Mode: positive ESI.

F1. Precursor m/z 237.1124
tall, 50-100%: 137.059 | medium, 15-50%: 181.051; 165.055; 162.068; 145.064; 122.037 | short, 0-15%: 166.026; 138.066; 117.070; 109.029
C13H17O4+; most likely C13H16O4 as [M+H]+. No structure assigned. Eluted at 257 s.
Assigned peaks: 181.051 = C9H9O4+ loss of C4H8; 165.055 = C9H9O3+ loss of C4H8O; 162.068 = C10H10O2+•; 137.059 = C8H9O2+ loss of C5H8O2; 122.037 = C7H6O2+•; 117.070 = C9H9+ loss of C4H8O4; 109.029 = C6H5O2+ loss of C7H12O2

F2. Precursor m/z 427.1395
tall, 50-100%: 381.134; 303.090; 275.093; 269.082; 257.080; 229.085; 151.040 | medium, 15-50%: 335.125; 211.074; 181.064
Best ion formula, uncertain: C23H23O8+. Eluted at 257 s.
Assigned peaks: 381.134 = C22H21O6+ loss of CH2O2; 275.093 = C15H15O5+ loss of C8H8O3; 269.082 = C16H13O4+ loss of C7H10O4; 257.080 = C15H13O4+ loss of C8H10O4; 229.085 = C14H13O3+ loss of C9H10O5; 181.064 = C13H9O+; 151.040 = C8H7O3+

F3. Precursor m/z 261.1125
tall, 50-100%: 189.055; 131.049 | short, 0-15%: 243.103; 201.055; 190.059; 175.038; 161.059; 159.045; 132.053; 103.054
Tentatively Isomeranzin, COc1ccc2ccc(=O)oc2c1CC(=O)C(C)C or a related isomer (C15H16O4, [M+H]+). Class: Coumarins and derivatives. Eluted at 258 s.
Assigned peaks: 189.055 = C11H9O3+ loss of C4H8O; 161.059 = C10H9O2+ loss of C5H8O2; 159.045 = C10H7O2+ loss of C5H10O2; 131.049 = C9H7O+ loss of C6H10O3; 103.054 = C8H7+ loss of C7H10O4
Chance of each structure: 0.13 Meranzin, COc1ccc2ccc(=O)oc2c1CC(O)C(C)(C)O as [M+H-H2O]+; 0.09 Isomeranzin, COc1ccc2ccc(=O)oc2c1CC(=O)C(C)C as [M+H]+; 0.08 Meranzin, COc1ccc2ccc(=O)oc2c1CC1OC1(C)C as [M+H]+; 0.70 not listed

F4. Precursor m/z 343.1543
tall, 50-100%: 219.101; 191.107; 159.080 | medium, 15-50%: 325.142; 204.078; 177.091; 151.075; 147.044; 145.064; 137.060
Best ion formula, uncertain: C20H23O5+. A better scan would help confirm this. Eluted at 271 s.
Assigned peaks: 325.142 = C20H21O4+ loss of H2O; 219.101 = C13H15O3+ loss of C7H8O2; 204.078 = C12H12O3+•; 191.107 = C12H15O2+ loss of C8H8O3; 177.091 = C11H13O2+ loss of C9H10O3; 159.080 = C11H11O+ loss of C9H12O4; 151.075 = C9H11O2+ loss of C11H12O3; 147.044 = C9H7O2+ loss of C11H16O3; 137.060 = C8H9O2+

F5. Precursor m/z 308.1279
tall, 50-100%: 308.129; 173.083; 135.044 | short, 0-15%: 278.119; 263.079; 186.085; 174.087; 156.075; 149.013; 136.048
Best ion formula, uncertain: C19H18NO3+. Class: Quinolines and derivatives. Eluted at 274 s.
Assigned peaks: 308.129 = precursor; 278.119 = C18H16NO2+ loss of CH2O; 173.083 = C11H11NO+•; 135.044 = C8H7O2+ loss of C11H11NO
Chance of each structure for C19H17NO3 [M+H]+: 0.22 Cusparine, COc1cc(CCc2ccc3c(c2)OCO3)nc2ccccc12; 0.04 Cn1c(CCc2ccc3c(c2)OCO3)cc(=O)c2ccccc21 (in silico); 0.74 not listed

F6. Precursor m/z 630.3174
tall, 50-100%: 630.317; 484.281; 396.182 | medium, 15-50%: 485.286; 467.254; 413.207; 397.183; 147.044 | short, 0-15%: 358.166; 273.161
Best ion formula, uncertain: C36H44N3O7+. Eluted at 279 s.
Assigned peaks: 630.317 = precursor; 484.281 = C27H38N3O5+ loss of C9H6O2; 467.254 = C27H35N2O5+ loss of C9H9NO2; 413.207 = C23H29N2O5+; 396.182 = C23H26NO5+; 358.166 = C20H24NO5+; 273.161 = C16H21N2O2+; 147.044 = C9H7O2+

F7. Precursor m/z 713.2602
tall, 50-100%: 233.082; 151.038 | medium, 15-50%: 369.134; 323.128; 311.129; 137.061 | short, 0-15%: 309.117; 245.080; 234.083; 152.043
Best ion formula, uncertain: C40H41O12+. Eluted at 306 s.
Assigned peaks: 369.134 = C21H21O6+; 323.128 = C20H19O4+; 311.129 = C19H19O4+; 309.117 = C12H21O9+; 245.080 = C14H13O4+; 233.082 = C13H13O4+; 151.038 = C8H7O3+

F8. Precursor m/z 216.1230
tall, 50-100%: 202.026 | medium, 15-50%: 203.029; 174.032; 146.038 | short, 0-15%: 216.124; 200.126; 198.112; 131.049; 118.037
Best ion formula, uncertain: C10H18NO4+. Some main peaks are unassigned, so the spectrum may be mixed. Eluted at 313 s.

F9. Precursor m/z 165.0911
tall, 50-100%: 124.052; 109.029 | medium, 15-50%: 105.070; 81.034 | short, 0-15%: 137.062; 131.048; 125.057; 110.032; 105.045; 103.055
The ion is C10H13O2+. Class: Phenols. Eluted at 313 s.
Assigned peaks: 131.048 = C9H7O+ loss of CH6O; 124.052 = C7H8O2+•; 109.029 = C6H5O2+ loss of C4H8; 105.070 = C8H9+ loss of C2H4O2; 103.055 = C8H7+ loss of C2H6O2; 81.034 = C5H5O+ loss of C5H8O

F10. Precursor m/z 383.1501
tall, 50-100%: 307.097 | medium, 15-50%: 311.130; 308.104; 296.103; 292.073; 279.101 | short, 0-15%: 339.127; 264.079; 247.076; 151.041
Best ion formula, uncertain: C22H23O6+. Eluted at 318 s.
Assigned peaks: 311.130 = C19H19O4+ loss of C3H4O2; 308.104 = C19H16O4+•; 307.097 = C19H15O4+ loss of C3H8O2; 296.103 = C18H16O4+•; 292.073 = C18H12O4+•; 279.101 = C18H15O3+ loss of C4H8O3; 264.079 = C17H12O3+•; 247.076 = C17H11O2+ loss of C5H12O4

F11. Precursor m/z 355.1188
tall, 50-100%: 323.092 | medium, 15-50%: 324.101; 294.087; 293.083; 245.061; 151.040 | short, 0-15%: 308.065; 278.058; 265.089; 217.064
C20H19O6+; most likely C20H18O6 as [M+H]+. No structure assigned. Eluted at 318 s.
Assigned peaks: 324.101 = C19H16O5+•; 323.092 = C19H15O5+ loss of CH4O; 293.083 = C18H13O4+ loss of C2H6O2; 278.058 = C17H10O4+•; 245.061 = C17H9O2+ loss of C3H10O4; 217.064 = C16H9O+ loss of C4H10O5; 151.040 = C8H7O3+

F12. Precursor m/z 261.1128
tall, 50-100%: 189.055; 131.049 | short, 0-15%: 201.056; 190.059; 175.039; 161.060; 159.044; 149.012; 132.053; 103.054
Tentatively Isomeranzin, COc1ccc2ccc(=O)oc2c1CC(=O)C(C)C or a related isomer (C15H16O4, [M+H]+). Class: Coumarins and derivatives. Eluted at 322 s.
Assigned peaks: 189.055 = C11H9O3+ loss of C4H8O; 161.060 = C10H9O2+ loss of C5H8O2; 159.044 = C10H7O2+ loss of C5H10O2; 131.049 = C9H7O+ loss of C6H10O3; 103.054 = C8H7+ loss of C7H10O4
Chance of each structure: 0.13 Meranzin, COc1ccc2ccc(=O)oc2c1CC(O)C(C)(C)O as [M+H-H2O]+; 0.09 Isomeranzin, COc1ccc2ccc(=O)oc2c1CC(=O)C(C)C as [M+H]+; 0.08 Meranzin, COc1ccc2ccc(=O)oc2c1CC1OC1(C)C as [M+H]+; 0.70 not listed

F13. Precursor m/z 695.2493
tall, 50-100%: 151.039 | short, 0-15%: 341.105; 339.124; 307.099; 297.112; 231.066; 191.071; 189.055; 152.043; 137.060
The ion is C40H39O11+. A better scan would help confirm this. Eluted at 333 s.
Assigned peaks: 339.124 = C20H19O5+; 297.112 = C18H17O4+; 231.066 = C13H11O4+; 191.071 = C11H11O3+; 189.055 = C11H9O3+; 151.039 = C8H7O3+; 137.060 = C8H9O2+

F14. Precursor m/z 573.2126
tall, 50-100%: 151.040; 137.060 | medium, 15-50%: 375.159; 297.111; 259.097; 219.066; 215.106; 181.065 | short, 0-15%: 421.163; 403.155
Best ion formula, uncertain: C33H33O9+. Eluted at 335 s.
Assigned peaks: 421.163 = C25H25O6+ loss of C8H8O3; 403.155 = C25H23O5+ loss of C8H10O4; 375.159 = C24H23O4+ loss of C9H10O5; 297.111 = C18H17O4+; 259.097 = C15H15O4+; 219.066 = C12H11O4+; 215.106 = C14H15O2+; 181.065 = C13H9O+; 151.040 = C8H7O3+; 137.060 = C8H9O2+

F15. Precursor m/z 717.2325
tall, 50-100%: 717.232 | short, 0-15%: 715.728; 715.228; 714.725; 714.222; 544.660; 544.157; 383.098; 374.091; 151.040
The ion is C40H38NaO11+. This ion alone may not settle the call. Eluted at 339 s.

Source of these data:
Source given for the study: food metagenome
MS platform: maXis
Study design: A survey of commercially available and homemade beverages (beer, wine, spirits, coffee, tea, milk, juices, soda, kombucha) profiled by untargeted LC-MS/MS for a global foodomics reference. Samples are different beverage types without designed replicates or interventions.
Sample: extract: ethanol extraction; method: C18 RP-UHPLC, positive mode, Bruker maXis Impact; material: Spiced Jaegermeister 35.5% ABV; beverage category: grain/grass
Project: GFOP beverage
MassIVE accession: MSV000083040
